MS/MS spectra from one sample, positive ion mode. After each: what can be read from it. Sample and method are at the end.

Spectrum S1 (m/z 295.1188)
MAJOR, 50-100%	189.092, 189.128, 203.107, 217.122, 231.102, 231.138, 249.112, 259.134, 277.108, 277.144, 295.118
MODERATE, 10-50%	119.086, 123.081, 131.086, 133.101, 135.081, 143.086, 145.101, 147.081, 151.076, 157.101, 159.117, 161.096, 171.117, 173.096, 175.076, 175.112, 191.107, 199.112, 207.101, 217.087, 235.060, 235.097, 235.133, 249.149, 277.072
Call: Likely formula C15H18O6 ([M+H]+, ion C15H19O6+). Estimated probability 0.80. RT 220 s.
Fragment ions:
295.118 C15H19O6+ precursor
277.108 C15H17O5+ (H2O lost)
249.112 C14H17O4+ (CH2O2 lost)
235.097 C13H15O4+ (C2H4O2 lost)
235.060 C12H11O5+ (C3H8O lost)
231.102 C14H15O3+ (CH2O2 + H2O lost)
217.122 C14H17O2+ (CH2O4 lost)
217.087 C13H13O3+ (C2H6O3 lost)
207.101 C12H15O3+ (C3H4O3 lost)
203.107 C13H15O2+ (C2H4O4 lost)
199.112 C14H15O+ (CH4O5 lost)
191.107 C12H15O2+ (C3H4O4 lost)
189.128 C13H17O+ (C2H2O5 lost)
189.092 C12H13O2+ (C3H6O4 lost)
175.112 C12H15O+ (C3H4O5 lost)
175.076 C11H11O2+ (C4H8O4 lost)
173.096 C12H13O+ (C3H6O5 lost)
171.117 C13H15+ (C2H4O6 lost)
161.096 C11H13O+ (C4H6O5 lost)
159.117 C12H15+ (C3H4O6 lost)
157.101 C12H13+ (C3H6O6 lost)
151.076 C9H11O2+ (C6H8O4 lost)
147.081 C10H11O+ (C5H8O5 lost)
145.101 C11H13+ (C4H6O6 lost)
143.086 C11H11+ (C4H8O6 lost)
135.081 C9H11O+ (C6H8O5 lost)
133.101 C10H13+ (C5H6O6 lost)
131.086 C10H11+ (C5H8O6 lost)
123.081 C8H11O+ (C7H8O5 lost)
119.086 C9H11+ (C6H8O6 lost)

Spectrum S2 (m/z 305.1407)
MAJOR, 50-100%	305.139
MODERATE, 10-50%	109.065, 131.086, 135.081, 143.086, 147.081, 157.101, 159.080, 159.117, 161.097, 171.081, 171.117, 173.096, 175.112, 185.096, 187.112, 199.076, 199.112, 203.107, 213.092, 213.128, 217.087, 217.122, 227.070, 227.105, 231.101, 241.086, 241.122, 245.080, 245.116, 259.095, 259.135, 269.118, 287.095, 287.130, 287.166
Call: Precursor loses CH2O2 to 259.135. Small ions: 171.117 C13H15+, 159.117 C12H15+, 157.101 C12H13+, 143.086 C11H11+, 131.086 C10H11+, 109.065 C7H9O+. No confident formula. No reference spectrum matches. RT 222 s.

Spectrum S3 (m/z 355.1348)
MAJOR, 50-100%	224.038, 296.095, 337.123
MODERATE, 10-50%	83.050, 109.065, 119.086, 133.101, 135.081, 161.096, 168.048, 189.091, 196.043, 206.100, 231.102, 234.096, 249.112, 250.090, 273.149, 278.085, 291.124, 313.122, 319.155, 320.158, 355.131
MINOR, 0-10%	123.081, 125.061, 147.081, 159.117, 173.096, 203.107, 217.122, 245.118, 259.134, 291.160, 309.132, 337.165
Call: Small ions: 159.117 C12H15+, 133.101 C10H13+, 125.061 C7H9O2+, 123.081 C8H11O+, 119.086 C9H11+, 109.065 C7H9O+, 83.050 C5H7O+. No confident formula. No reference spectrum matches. RT 222 s.

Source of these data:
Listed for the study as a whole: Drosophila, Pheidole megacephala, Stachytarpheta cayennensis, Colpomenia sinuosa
Mass spectrometer: Q Exactive
Run details: method: C18 reverse phase, positive mode, Q Exactive; extract: methanol (100%); latitude and longitude as deposited: 21.63 N, 158.05 W; material: seawater dissolved organic matter
Project: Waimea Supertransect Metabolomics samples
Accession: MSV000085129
